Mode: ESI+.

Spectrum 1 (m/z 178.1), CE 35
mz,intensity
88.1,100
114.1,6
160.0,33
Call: Tentative composition C6H12NO3S+. This scan alone may not settle the call. Retention 7.9 min.

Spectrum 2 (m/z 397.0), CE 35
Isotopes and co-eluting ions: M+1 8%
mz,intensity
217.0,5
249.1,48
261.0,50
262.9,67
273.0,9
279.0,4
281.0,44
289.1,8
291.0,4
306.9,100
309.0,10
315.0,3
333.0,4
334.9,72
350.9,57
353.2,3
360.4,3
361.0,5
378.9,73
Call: Reads as inorganic or metal-containing ion. Retention 7.9 min.

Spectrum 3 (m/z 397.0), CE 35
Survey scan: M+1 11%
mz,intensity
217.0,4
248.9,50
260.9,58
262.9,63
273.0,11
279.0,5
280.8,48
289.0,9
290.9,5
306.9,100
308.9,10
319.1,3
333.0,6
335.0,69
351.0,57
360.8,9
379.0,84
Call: Reads as inorganic or metal-containing ion. Retention 7.9 min.

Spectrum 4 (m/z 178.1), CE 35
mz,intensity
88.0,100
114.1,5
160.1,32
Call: Tentative composition C6H12NO3S+. This scan alone may not settle the call. Retention 7.9 min.

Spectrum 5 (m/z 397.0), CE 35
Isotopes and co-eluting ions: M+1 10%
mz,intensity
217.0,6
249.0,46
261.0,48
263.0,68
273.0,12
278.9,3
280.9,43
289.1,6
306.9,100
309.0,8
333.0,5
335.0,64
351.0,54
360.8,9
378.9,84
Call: Reads as inorganic or metal-containing ion. Retention 7.9 min.

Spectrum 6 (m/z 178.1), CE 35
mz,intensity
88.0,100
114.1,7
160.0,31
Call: Tentative composition C6H12NO3S+. This scan alone may not settle the call. Retention 8.0 min.

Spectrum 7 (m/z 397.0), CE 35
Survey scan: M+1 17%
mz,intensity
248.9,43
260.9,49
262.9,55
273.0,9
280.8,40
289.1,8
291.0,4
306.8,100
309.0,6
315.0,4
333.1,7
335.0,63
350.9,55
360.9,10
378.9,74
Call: Reads as inorganic or metal-containing ion. Retention 8.0 min.

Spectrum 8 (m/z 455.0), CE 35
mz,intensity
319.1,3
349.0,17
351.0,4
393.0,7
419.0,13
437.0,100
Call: Reads as inorganic or metal-containing ion. This scan alone may not settle the call. Retention 8.0 min.

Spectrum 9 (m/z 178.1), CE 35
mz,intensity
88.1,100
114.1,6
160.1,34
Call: Tentative composition C6H12NO3S+. This scan alone may not settle the call. Retention 8.0 min.

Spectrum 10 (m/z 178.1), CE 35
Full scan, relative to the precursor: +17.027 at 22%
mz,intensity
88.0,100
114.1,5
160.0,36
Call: Tentative composition C6H12NO3S+. This scan alone may not settle the call. Retention 8.0 min.

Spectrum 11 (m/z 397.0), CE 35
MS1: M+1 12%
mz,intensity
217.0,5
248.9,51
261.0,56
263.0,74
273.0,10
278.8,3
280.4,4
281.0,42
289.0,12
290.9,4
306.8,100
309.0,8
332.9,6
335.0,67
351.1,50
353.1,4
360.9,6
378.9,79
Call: Reads as inorganic or metal-containing ion. Retention 8.0 min.

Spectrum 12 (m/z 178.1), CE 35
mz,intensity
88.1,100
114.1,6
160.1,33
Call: Tentative composition C6H12NO3S+. This scan alone may not settle the call. Retention 8.0 min.

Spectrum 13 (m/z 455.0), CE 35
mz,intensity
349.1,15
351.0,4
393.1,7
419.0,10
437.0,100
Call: Reads as inorganic or metal-containing ion. This scan alone may not settle the call. Retention 8.0 min.

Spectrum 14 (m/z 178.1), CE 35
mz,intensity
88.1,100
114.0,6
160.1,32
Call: Ion formula C6H12NO3S+; adduct and structure open. This scan alone may not settle the call. Retention 8.1 min.

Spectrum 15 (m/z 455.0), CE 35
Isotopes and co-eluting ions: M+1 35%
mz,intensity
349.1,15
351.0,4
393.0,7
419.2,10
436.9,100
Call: Reads as inorganic or metal-containing ion. This scan alone may not settle the call. Retention 8.1 min.

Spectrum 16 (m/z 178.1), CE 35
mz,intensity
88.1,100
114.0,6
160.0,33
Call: Tentative composition C6H12NO3S+. This scan alone may not settle the call. Retention 8.1 min.

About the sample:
Listed for the study as a whole: Allium tuberosum, Allium fistulosum x Allium tuberosum, Allium fistulosum, blank sample
MS platform: LTQ-FT (Thermo Fisher Scientific)
Sample: tissue: leaf; cultivar: Nissatonegi; organism: Allium fistulosum
Title: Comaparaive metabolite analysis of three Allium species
